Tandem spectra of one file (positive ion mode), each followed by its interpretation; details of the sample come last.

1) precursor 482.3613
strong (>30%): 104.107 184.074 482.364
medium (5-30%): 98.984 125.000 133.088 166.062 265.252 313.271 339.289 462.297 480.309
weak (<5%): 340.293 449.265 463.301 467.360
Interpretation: A weak lead: LPC O-16:0, C24H52NO6P, [M+H]+. (p = 0.69). Elutes at 467 s.
Fragment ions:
m/z 482.364 C24H53NO6P+ precursor
m/z 339.289 C21H39O3+ loss of C3H14NO3P
m/z 265.252 C18H33O+
m/z 166.062 C5H13NO3P+
m/z 125.000 C2H6O4P+
m/z 104.107 C5H14NO+
m/z 98.984 H4O4P+

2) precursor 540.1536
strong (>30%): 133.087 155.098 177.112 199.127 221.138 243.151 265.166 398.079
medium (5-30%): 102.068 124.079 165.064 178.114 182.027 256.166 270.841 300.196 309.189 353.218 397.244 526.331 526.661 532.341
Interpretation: [M+Na]+ of C23H27N5O7S; probably piperacillin, CCN1CCN(C(=O)NC(C(=O)NC2C(=O)N3C2SC(C)(C)C3C(=O)O)c2ccccc2)C(=O)C1=O or a near isomer. (p = 0.78). Elutes at 291 s.
Possible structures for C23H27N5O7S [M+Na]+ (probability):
piperacillin, CCN1CCN(C(=O)NC(C(=O)NC2C(=O)N3C2SC(C)(C)C3C(=O)O)c2ccccc2)C(=O)C1=O, p=0.48
CCN1CCN(C(=O)NCC(=O)N(c2ccccc2)C2C(=O)N3C2SC(C)(C)C3C(=O)O)C(=O)C1=O, p=0.05
CCN1CCN(C(=O)NC(C(=O)NC2=CNC(C(=O)O)C(C)(C)SC2=O)c2ccccc2)C(=O)C1=O, p=0.04
CCN1CCN(C(=O)NC(C(=O)NC2(C(=O)O)N3C(=O)CC3SC2(C)C)c2ccccc2)C(=O)C1=O, p=0.04
CCN1CCN(C(=O)NN(C(=O)Cc2ccccc2)C2C(=O)N3C2SC(C)(C)C3C(=O)O)C(=O)C1=O, p=0.04
something else, p=0.35
Fragment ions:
m/z 199.127 C10H19N2S+
m/z 182.027 C8H8NO2S+
m/z 165.064 C6H10N2NaO2+
m/z 133.087 C6H13O3+

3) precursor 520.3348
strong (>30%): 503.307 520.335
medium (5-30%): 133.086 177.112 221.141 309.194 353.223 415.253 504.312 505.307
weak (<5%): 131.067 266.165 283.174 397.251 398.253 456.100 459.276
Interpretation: [M+NH4]+ of C22H46O12, probably undecaethylene glycol, OCCOCCOCCOCCOCCOCCOCCOCCOCCOCCOCCO. Class: Organooxygen compounds. (p = 0.84). Elutes at 212 s.
Possible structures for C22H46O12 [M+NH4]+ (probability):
undecaethylene glycol, OCCOCCOCCOCCOCCOCCOCCOCCOCCOCCOCCO, p=0.84
something else, p=0.16
Fragment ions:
m/z 520.335 C22H50NO12+ precursor
m/z 503.307 C22H47O12+ loss of NH3
m/z 415.253 C18H39O10+ (piece *OCCOCCOCCOCCOCCOCCOCCOCCOCCO)
m/z 283.174 C12H27O7+ (piece *OCCOCCOCCOCCOCCOCCO)
m/z 177.112 C8H17O4+ (piece *CCOCCOCCOCCO)
m/z 133.086 C6H13O3+ (piece *CCOCCOCCO)

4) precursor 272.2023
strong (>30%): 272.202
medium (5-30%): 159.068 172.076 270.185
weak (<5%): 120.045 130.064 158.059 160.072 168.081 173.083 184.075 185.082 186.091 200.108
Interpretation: Tentatively 2-Nonylquinolin-4(1h)-One, CCCCCCCCCc1cc(=O)c2ccccc2[nH]1 (C18H25NO, [M+H]+). Class: Quinolines and derivatives. (p = 0.65). Elutes at 418 s.
Possible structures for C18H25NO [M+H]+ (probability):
2-Nonylquinolin-4(1h)-One, CCCCCCCCCc1cc(=O)c2ccccc2[nH]1, p=0.65
3-methyl-2-octyl-1H-quinolin-4-one, CCCCCCCCc1[nH]c2ccccc2c(=O)c1C, p=0.04
something else, p=0.31
Fragment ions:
m/z 272.202 C18H26NO+ precursor
m/z 186.091 C12H12NO+ loss of C6H14
m/z 173.083 C11H11NO+•
m/z 172.076 C11H10NO+ loss of C7H16
m/z 159.068 C10H9NO+•

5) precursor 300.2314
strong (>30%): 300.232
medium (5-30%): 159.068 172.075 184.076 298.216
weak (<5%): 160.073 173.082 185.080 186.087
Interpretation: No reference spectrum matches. Candidate ion formulas, none certain: C20H30NO+, score 0.29. Elutes at 476 s.

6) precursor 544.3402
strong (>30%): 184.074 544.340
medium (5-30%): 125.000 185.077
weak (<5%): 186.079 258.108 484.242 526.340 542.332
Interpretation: A weak lead: LPC 20:4, C28H50NO7P, [M+H]+. (p = 0.53). Elutes at 438 s.
Fragment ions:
m/z 544.340 C28H51NO7P+ precursor
m/z 125.000 C2H6O4P+

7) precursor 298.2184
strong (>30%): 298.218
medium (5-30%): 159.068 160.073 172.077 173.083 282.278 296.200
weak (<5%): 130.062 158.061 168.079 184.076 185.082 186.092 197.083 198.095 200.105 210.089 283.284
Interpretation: [M+H]+ of C20H27NO; a weak lead is CCCCCCCCC=CCc1cc(=O)c2ccccc2[nH]1 or something close to it. (p = 0.52). Elutes at 440 s.
Possible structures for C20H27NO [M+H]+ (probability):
CCCCCCCCC=CCc1cc(=O)c2ccccc2[nH]1, p=0.52
2-[(E)-dec-1-enyl]-1-methylquinolin-4-one, CCCCCCCCC=Cc1cc(=O)c2ccccc2n1C, p=0.06
2-octyl-1-prop-1-enylquinolin-4-one, CC=Cn1c(CCCCCCCC)cc(=O)c2ccccc21, p=0.04
something else, p=0.38
Fragment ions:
m/z 298.218 C20H28NO+ precursor
m/z 186.092 C12H12NO+ loss of C8H16
m/z 172.077 C11H10NO+ loss of C9H18
m/z 159.068 C10H9NO+•

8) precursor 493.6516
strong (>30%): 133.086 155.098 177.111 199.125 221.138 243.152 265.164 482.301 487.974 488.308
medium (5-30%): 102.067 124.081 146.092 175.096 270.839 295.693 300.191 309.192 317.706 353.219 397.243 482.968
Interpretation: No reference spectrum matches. No formula scored well. Small ions: 146.092 C5H12N3O2+, 133.086 C6H13O3+. Often a marker: 133.086 (polyethylene glycol unit); isomers are possible. Elutes at 285 s.

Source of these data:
Species: Homo sapiens
Acquired on: maXis
Study design: Explanted lungs from three cystic fibrosis patients were sectioned and the tissue pieces extracted for untargeted LC-MS/MS metabolomics. The aim was to map the chemical environments, including drugs and microbial metabolites, within and between lungs.
Extract: ethyl acetate:methanol:water 2:2:1
Clinical group: cystic fibrosis
Material: lung tissue
Project: Cystic Fibrosis Human lung tissue
